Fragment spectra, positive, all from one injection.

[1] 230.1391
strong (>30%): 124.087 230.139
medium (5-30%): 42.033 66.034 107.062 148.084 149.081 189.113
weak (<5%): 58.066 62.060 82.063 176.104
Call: Tentative composition C12H16N5+. The call may need more than this one scan. Confidence 0.72.
Peaks:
- m/z 230.139 C12H16N5+ precursor
- m/z 189.113 C10H13N4+ loss of C2H3N
- m/z 124.087 C6H10N3+
- m/z 66.034 C4H4N+
- m/z 42.033 C2H4N+

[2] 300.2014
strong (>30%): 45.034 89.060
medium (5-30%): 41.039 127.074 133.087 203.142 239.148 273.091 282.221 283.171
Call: [M+NH4]+ of C12H26O7, probably Hexaethylene glycol, OCCOCCOCCOCCOCCOCCO. Confidence 0.90.
Peaks:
- m/z 239.148 C10H23O6+ loss of C2H7NO
- m/z 127.074 C7H11O2+
- m/z 89.060 C4H9O2+
- m/z 45.034 C2H5O+
- m/z 41.039 C3H5+
Ranked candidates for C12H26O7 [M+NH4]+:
- Hexaethylene glycol, OCCOCCOCCOCCOCCOCCO (0.90)
- something else (0.10)

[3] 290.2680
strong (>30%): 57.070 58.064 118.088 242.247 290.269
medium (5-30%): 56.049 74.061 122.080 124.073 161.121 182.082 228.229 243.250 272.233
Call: Likely formula C16H35NO3 ([M+H]+, ion C16H36NO3+). Confidence 0.82.
Peaks:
- m/z 290.269 C16H36NO3+ precursor
- m/z 242.247 C15H32NO+ loss of CH4O2
- m/z 122.080 C4H12NO3+
- m/z 58.064 C3H8N+
- m/z 57.070 C4H9+
- m/z 56.049 C3H6N+
Ranked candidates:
- 16-hydroxypalmitic acid, O=C(O)CCCCCCCCCCCCCCCO as [M+NH4]+ (0.13)
- N,N-bis(2-hydroxyethyl)dodecan-1-amine oxide, CCCCCCCCCCCC[N+]([O-])(CCO)CCO as [M+H]+ (0.04)
- something else (0.83)

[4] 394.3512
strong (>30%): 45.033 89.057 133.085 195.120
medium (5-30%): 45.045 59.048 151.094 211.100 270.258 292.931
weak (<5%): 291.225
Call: Tentative composition C21H48NO5+. The call may need more than this one scan.

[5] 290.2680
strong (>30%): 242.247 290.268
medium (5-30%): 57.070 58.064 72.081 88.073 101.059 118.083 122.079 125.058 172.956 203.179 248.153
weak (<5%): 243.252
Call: Likely formula C16H35NO3 ([M+H]+, ion C16H36NO3+).

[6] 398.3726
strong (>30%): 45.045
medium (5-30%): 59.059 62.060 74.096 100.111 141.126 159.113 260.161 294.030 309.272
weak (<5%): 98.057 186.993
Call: Small ions: 100.111 C6H14N+, 74.096 C4H12N+, 62.060 C2H8NO+. Candidate ion formulas, none certain: C23H48N3O2+ (54% of fragment height).

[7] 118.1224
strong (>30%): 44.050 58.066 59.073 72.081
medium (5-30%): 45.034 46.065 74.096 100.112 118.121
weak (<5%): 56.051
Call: [M+H]+ of C6H15NO, probably N,N-Diethylethanolamine, CCN(CC)CCO. Class: Organonitrogen compounds. Confidence 0.80.
Peaks:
- m/z 118.121 C6H16NO+ precursor
- m/z 100.112 C6H14N+ loss of H2O
- m/z 74.096 C4H12N+ loss of C2H4O
- m/z 72.081 C4H10N+ loss of C2H6O
- m/z 58.066 C3H8N+ loss of C3H8O
- m/z 46.065 C2H8N+ loss of C4H8O
- m/z 45.034 C2H5O+ loss of C4H11N
- m/z 44.050 C2H6N+ loss of C4H10O
Ranked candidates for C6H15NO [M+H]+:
- N,N-Diethylethanolamine, CCN(CC)CCO (0.80)
- something else (0.20)

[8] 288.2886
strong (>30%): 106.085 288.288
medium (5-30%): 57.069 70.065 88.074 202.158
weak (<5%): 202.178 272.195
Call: Tentative composition C17H38NO2+.

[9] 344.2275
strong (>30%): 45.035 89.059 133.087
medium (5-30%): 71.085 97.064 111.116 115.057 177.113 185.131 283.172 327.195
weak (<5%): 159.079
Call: [M+NH4]+ of C14H30O8, probably heptaethylene glycol, OCCOCCOCCOCCOCCOCCOCCO. Class: Organooxygen compounds. Confidence 0.88.
Peaks:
- m/z 177.113 C8H17O4+
- m/z 133.087 C6H13O3+
- m/z 111.116 C8H15+
- m/z 97.064 C6H9O+
- m/z 89.059 C4H9O2+
- m/z 71.085 C5H11+
Ranked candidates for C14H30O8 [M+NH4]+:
- heptaethylene glycol, OCCOCCOCCOCCOCCOCCOCCO (0.88)
- something else (0.12)

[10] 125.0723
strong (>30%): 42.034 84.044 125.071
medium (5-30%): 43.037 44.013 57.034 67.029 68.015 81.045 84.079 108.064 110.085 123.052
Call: Tentative composition C6H9N2O+. Confidence 0.88.
Peaks:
- m/z 125.071 C6H9N2O+ precursor
- m/z 84.044 C4H6NO+ loss of C2H3N
- m/z 81.045 C4H5N2+ loss of C2H4O
- m/z 67.029 C3H3N2+ loss of C3H6O
- m/z 57.034 C3H5O+ loss of C3H4N2
- m/z 44.013 CH2NO+ loss of C5H7N
- m/z 42.034 C2H4N+ loss of C4H5NO

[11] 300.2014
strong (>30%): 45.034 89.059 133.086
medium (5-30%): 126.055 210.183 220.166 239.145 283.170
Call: [M+NH4]+ of C12H26O7, probably Hexaethylene glycol, OCCOCCOCCOCCOCCOCCO. Confidence 0.89.
Peaks:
- m/z 133.086 C6H13O3+
- m/z 89.059 C4H9O2+
- m/z 45.034 C2H5O+
Ranked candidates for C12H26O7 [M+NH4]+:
- Hexaethylene glycol, OCCOCCOCCOCCOCCOCCO (0.89)
- something else (0.11)

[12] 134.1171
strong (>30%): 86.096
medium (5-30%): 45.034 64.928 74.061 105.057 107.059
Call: Likely formula C6H15NO2 ([M+H]+, ion C6H16NO2+). Confidence 0.90.
Peaks:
- m/z 86.096 C5H12N+ loss of CH4O2
- m/z 74.061 C3H8NO+ loss of C3H8O
- m/z 45.034 C2H5O+ loss of C4H11NO

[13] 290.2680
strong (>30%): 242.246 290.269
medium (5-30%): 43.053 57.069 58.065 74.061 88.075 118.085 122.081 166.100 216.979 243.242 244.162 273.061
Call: Tentative composition C16H36NO3+. Confidence 0.86.
Peaks:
- m/z 290.269 C16H36NO3+ precursor
- m/z 242.246 C15H32NO+ loss of CH4O2
- m/z 122.081 C4H12NO3+
- m/z 118.085 C5H12NO2+
- m/z 88.075 C4H10NO+
- m/z 74.061 C3H8NO+
- m/z 58.065 C3H8N+
- m/z 57.069 C4H9+
- m/z 43.053 C3H7+

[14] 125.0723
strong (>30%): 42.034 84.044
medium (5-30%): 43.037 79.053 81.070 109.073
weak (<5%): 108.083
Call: Small ions: 84.044 C4H6NO+, 81.070 C6H9+, 42.034 C2H4N+. Often a marker: 84.044 (glutamate or glutamine fragment); isomers are possible.

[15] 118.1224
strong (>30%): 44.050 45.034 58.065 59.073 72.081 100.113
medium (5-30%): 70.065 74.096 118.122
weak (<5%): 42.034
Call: [M+H]+ of C6H15NO, probably N,N-Diethylethanolamine, CCN(CC)CCO. Confidence 0.80.
Peaks:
- m/z 118.122 C6H16NO+ precursor
- m/z 100.113 C6H14N+ loss of H2O
- m/z 74.096 C4H12N+ loss of C2H4O
- m/z 72.081 C4H10N+ loss of C2H6O
- m/z 70.065 C4H8N+ loss of C2H8O
- m/z 58.065 C3H8N+ loss of C3H8O
- m/z 45.034 C2H5O+ loss of C4H11N
- m/z 44.050 C2H6N+ loss of C4H10O
- m/z 42.034 C2H4N+ loss of C4H12O
Ranked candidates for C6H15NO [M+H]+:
- N,N-Diethylethanolamine, CCN(CC)CCO (0.80)
- something else (0.20)

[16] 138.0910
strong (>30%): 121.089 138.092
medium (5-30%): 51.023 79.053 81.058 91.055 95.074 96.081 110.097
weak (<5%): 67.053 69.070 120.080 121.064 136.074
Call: Likely formula C8H11NO ([M+H]+, ion C8H12NO+). Confidence 0.72.
Peaks:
- m/z 138.092 C8H12NO+ precursor
- m/z 121.089 C8H11N+•
- m/z 121.064 C8H9O+ loss of NH3
- m/z 120.080 C8H10N+ loss of H2O
- m/z 96.081 C6H10N+ loss of C2H2O
- m/z 79.053 C6H7+ loss of C2H5NO
- m/z 69.070 C5H9+ loss of C3H3NO
- m/z 51.023 C4H3+ loss of C4H9NO
Ranked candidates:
- 2,4,6-Trimethylpyridine 1-oxide, Cc1cc(C)[n+]([O-])c(C)c1 as [M+H]+ (0.25)
- 1-hydroxy-2,4,5-trimethylpyridin-1-ium, Cc1cc(C)[n+](O)cc1C as [M]+ (0.13)
- 1-hydroxy-2,3,6-trimethylpyridin-1-ium, Cc1ccc(C)[n+](O)c1C as [M]+ (0.09)
- 1-hydroxy-2,3,4-trimethylpyridin-1-ium, Cc1cc[n+](O)c(C)c1C as [M]+ (0.07)
- 2,3,5-trimethyl-1-oxidopyridin-1-ium, Cc1cc(C)c(C)[n+]([O-])c1 as [M+H]+ (0.04)
- something else (0.42)

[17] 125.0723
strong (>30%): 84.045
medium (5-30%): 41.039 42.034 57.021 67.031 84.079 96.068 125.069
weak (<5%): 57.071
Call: Small ions: 84.045 C4H6NO+, 42.034 C2H4N+, 41.039 C3H5+. Often a marker: 84.045 (glutamate or glutamine fragment); isomers are possible.

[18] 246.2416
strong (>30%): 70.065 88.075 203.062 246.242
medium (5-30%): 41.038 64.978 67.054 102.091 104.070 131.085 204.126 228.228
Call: Tentative composition C14H32NO2+. Confidence 0.88.
Peaks:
- m/z 246.242 C14H32NO2+ precursor
- m/z 104.070 C4H10NO2+
- m/z 102.091 C5H12NO+
- m/z 88.075 C4H10NO+
- m/z 70.065 C4H8N+
- m/z 67.054 C5H7+
- m/z 41.038 C3H5+
Ranked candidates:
- Myristic acid, CCCCCCCCCCCCCC(=O)O as [M+NH4]+ (0.30)
- 2-[decyl(2-hydroxyethyl)amino]ethanol, CCCCCCCCCCN(CCO)CCO as [M+H]+ (0.05)
- something else (0.65)

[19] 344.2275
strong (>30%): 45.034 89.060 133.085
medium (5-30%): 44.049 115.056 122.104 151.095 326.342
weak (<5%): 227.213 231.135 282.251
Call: Small ions: 89.060 C4H9O2+, 45.034 C2H5O+, 44.049 C2H6N+. Often a marker: 89.060 (polyethylene glycol unit); isomers are possible.

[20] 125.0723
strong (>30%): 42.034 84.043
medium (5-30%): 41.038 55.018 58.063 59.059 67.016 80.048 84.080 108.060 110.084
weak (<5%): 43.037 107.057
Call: Small ions: 55.018 C3H3O+, 42.034 C2H4N+.

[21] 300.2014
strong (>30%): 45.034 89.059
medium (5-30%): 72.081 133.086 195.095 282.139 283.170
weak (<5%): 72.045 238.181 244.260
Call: [M+NH4]+ of C12H26O7, probably Hexaethylene glycol, OCCOCCOCCOCCOCCOCCO. Confidence 0.88.
Peaks:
- m/z 133.086 C6H13O3+
- m/z 89.059 C4H9O2+
- m/z 45.034 C2H5O+
Ranked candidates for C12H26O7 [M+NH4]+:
- Hexaethylene glycol, OCCOCCOCCOCCOCCOCCO (0.88)
- something else (0.12)

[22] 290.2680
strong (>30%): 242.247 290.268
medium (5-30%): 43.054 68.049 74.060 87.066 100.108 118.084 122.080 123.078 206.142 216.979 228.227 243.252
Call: Tentative composition C16H36NO3+. Confidence 0.62.
Peaks:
- m/z 290.268 C16H36NO3+ precursor
- m/z 242.247 C15H32NO+ loss of CH4O2
- m/z 122.080 C4H12NO3+
- m/z 74.060 C3H8NO+
- m/z 68.049 C4H6N+
- m/z 43.054 C3H7+

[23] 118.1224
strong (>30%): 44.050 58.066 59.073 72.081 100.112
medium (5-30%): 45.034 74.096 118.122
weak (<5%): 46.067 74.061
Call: [M+H]+ of C6H15NO, probably N,N-Diethylethanolamine, CCN(CC)CCO. Class: Organonitrogen compounds. Confidence 0.80.
Peaks:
- m/z 118.122 C6H16NO+ precursor
- m/z 100.112 C6H14N+ loss of H2O
- m/z 74.096 C4H12N+ loss of C2H4O
- m/z 74.061 C3H8NO+ loss of C3H8
- m/z 72.081 C4H10N+ loss of C2H6O
- m/z 58.066 C3H8N+ loss of C3H8O
- m/z 45.034 C2H5O+ loss of C4H11N
- m/z 44.050 C2H6N+ loss of C4H10O
Ranked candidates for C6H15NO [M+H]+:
- N,N-Diethylethanolamine, CCN(CC)CCO (0.80)
- something else (0.20)

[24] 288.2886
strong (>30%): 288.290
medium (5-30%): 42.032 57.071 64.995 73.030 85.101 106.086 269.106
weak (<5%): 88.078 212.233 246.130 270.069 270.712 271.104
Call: Composition C17H38NO2+; not identified further.

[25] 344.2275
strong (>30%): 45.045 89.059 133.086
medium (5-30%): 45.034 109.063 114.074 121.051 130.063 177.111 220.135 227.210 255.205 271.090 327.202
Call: Small ions: 89.059 C4H9O2+, 45.034 C2H5O+. Often a marker: 89.059 (polyethylene glycol unit); isomers are possible.

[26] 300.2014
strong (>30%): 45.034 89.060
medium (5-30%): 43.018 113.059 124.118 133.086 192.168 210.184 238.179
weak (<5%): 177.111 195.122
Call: [M+NH4]+ of C12H26O7, probably Hexaethylene glycol, OCCOCCOCCOCCOCCOCCO. Confidence 0.87.
Peaks:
- m/z 195.122 C8H19O5+
- m/z 133.086 C6H13O3+
- m/z 113.059 C6H9O2+
- m/z 89.060 C4H9O2+
- m/z 45.034 C2H5O+
- m/z 43.018 C2H3O+
Ranked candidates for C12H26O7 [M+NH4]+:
- Hexaethylene glycol, OCCOCCOCCOCCOCCOCCO (0.87)
- something else (0.13)

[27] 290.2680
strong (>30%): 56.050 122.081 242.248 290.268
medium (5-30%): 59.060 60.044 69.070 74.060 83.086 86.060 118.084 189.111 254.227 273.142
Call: Tentative composition C16H36NO3+. Confidence 0.76.
Peaks:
- m/z 290.268 C16H36NO3+ precursor
- m/z 242.248 C15H32NO+ loss of CH4O2
- m/z 122.081 C4H12NO3+
- m/z 86.060 C4H8NO+
- m/z 83.086 C6H11+
- m/z 74.060 C3H8NO+
- m/z 69.070 C5H9+
- m/z 60.044 C2H6NO+
- m/z 56.050 C3H6N+
Ranked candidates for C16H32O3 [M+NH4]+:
- 16-hydroxypalmitic acid, O=C(O)CCCCCCCCCCCCCCCO (0.19)
- something else (0.81)

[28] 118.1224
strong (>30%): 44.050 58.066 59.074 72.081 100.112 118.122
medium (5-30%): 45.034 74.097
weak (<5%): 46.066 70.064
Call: [M+H]+ of C6H15NO, probably N,N-Diethylethanolamine, CCN(CC)CCO. Class: Organonitrogen compounds. Confidence 0.80.
Peaks:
- m/z 118.122 C6H16NO+ precursor
- m/z 100.112 C6H14N+ loss of H2O
- m/z 74.097 C4H12N+ loss of C2H4O
- m/z 72.081 C4H10N+ loss of C2H6O
- m/z 70.064 C4H8N+ loss of C2H8O
- m/z 58.066 C3H8N+ loss of C3H8O
- m/z 46.066 C2H8N+ loss of C4H8O
- m/z 45.034 C2H5O+ loss of C4H11N
- m/z 44.050 C2H6N+ loss of C4H10O
Ranked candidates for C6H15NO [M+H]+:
- N,N-Diethylethanolamine, CCN(CC)CCO (0.80)
- something else (0.20)

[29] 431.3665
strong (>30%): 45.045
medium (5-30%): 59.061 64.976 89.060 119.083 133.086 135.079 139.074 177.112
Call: Small ions: 133.086 C6H13O3+, 89.060 C4H9O2+, 59.061 C2H7N2+. Often a marker: 89.060 (polyethylene glycol unit); isomers are possible.

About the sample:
Sample origin: Homo sapiens
Mass spectrometer: 6545 Q-TOF LC/MS
Data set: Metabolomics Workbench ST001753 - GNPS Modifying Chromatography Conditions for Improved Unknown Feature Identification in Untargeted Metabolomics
